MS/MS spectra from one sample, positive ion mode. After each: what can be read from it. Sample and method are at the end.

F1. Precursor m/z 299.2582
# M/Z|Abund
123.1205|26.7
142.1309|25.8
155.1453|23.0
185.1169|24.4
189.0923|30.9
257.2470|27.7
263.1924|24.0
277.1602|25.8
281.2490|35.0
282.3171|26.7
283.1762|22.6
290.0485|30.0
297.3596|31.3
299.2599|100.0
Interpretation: Precursor loses C2H2O to 257.2470. No formula scored well. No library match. tR 5.8 min.

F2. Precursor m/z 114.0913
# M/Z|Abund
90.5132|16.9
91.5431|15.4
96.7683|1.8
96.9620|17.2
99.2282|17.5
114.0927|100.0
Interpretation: Ion formula C6H12NO+; adduct and structure open. A better scan would help confirm this. tR 5.8 min.

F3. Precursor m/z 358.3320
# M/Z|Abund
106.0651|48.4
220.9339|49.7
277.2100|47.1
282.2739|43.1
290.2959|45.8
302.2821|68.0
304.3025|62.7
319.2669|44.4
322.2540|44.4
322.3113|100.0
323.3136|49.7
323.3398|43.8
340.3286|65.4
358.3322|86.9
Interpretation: Ion formula C21H44NO3+; adduct and structure open. Some main peaks are unassigned, so the spectrum may be mixed. tR 5.8 min.

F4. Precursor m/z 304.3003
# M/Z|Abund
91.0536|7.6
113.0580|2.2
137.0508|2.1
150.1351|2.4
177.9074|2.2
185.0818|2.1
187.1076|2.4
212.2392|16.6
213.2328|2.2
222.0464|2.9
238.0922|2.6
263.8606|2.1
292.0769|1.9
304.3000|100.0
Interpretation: Best ion formula, uncertain: C21H38N+. tR 6.0 min.

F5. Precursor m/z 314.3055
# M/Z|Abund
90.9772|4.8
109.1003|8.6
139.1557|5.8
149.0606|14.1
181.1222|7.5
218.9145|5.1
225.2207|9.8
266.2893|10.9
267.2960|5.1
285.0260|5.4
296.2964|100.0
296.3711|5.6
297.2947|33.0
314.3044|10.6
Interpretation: Ion formula C19H40NO2+; adduct and structure open. tR 6.0 min.

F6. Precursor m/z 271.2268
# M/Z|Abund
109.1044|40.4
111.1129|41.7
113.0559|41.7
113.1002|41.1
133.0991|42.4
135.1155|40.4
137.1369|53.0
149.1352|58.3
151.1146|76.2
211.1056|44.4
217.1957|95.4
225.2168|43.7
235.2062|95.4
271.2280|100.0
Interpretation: Ion formula C16H31O3+; adduct and structure open. Some main peaks are unassigned, so the spectrum may be mixed. tR 6.0 min.

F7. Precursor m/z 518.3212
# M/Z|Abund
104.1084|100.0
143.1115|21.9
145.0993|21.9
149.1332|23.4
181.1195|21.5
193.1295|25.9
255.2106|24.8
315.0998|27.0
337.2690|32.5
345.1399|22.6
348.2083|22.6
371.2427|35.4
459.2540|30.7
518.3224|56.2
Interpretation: Ion formula C24H50NNaO7P+; adduct and structure open. This ion alone may not settle the call. tR 6.1 min.

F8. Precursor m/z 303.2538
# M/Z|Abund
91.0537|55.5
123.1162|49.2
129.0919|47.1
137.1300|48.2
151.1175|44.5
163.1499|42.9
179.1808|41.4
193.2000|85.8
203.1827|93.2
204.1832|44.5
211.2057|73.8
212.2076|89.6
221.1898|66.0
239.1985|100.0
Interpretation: Best ion formula, uncertain: C17H35O4+. Some main peaks are unassigned, so the spectrum may be mixed. tR 6.1 min.

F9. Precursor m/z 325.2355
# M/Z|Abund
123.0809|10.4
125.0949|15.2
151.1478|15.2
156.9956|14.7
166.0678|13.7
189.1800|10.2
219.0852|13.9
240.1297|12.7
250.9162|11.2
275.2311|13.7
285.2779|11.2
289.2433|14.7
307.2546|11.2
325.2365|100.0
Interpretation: Ion formula C17H34NaO4+; adduct and structure open. This ion alone may not settle the call. tR 6.1 min.

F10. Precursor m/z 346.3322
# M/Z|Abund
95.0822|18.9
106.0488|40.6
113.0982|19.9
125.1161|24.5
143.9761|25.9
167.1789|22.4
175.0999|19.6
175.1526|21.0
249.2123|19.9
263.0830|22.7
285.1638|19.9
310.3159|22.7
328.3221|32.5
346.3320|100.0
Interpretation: Best ion formula, uncertain: C20H44NO3+. tR 6.1 min.

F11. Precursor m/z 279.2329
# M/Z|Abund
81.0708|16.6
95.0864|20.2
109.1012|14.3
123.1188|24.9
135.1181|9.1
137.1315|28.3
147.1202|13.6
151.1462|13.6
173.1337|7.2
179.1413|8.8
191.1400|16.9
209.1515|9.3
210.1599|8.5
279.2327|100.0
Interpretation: Ion formula C18H31O2+; adduct and structure open. A better scan would help confirm this. tR 6.1 min.

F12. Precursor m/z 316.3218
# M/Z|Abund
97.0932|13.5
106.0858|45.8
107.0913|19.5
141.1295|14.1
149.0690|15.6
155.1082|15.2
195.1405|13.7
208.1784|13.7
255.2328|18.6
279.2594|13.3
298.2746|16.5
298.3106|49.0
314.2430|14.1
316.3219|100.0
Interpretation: Ion formula C19H42NO2+; adduct and structure open. tR 6.1 min.

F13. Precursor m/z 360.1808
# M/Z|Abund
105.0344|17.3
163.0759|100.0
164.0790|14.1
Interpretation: Ion formula C20H26NO5+; adduct and structure open. A better scan would help confirm this. tR 6.1 min.
Fragment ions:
m/z 105.0344 C7H5O+
m/z 163.0759 C10H11O2+

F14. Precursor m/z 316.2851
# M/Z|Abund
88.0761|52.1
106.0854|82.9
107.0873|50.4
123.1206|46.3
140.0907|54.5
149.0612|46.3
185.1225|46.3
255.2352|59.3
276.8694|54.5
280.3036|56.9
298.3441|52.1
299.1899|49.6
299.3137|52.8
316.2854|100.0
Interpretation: Ion formula C18H38NO3+; adduct and structure open. Some main peaks are unassigned, so the spectrum may be mixed. tR 6.1 min.

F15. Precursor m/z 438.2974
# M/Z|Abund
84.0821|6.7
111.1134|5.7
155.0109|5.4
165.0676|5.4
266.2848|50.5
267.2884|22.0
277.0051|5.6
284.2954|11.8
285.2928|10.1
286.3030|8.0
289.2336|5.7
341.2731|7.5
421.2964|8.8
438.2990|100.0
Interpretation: Ion formula C21H45NO6P+; adduct and structure open. tR 6.2 min.

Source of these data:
Sample origin: Homo sapiens
Acquired on: maXis
Sample: extract: ethanol-water (1:1); method: C18 reverse phase, ESI positive, maXis; material: skin swab; clinical group: psoriasis
Title: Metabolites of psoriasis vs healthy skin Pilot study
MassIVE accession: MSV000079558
